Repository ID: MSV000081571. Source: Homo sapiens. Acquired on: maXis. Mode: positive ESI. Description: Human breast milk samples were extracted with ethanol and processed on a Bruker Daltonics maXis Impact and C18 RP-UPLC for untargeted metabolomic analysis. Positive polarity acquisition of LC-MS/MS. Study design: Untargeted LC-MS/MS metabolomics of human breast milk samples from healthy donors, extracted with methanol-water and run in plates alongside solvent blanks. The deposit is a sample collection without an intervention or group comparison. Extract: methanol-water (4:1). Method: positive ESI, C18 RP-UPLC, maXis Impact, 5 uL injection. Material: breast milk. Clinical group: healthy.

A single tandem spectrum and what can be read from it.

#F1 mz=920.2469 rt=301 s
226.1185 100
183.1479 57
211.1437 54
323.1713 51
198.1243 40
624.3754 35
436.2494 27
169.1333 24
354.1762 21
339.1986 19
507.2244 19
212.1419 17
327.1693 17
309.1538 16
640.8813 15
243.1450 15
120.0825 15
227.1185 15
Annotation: Not annotated.
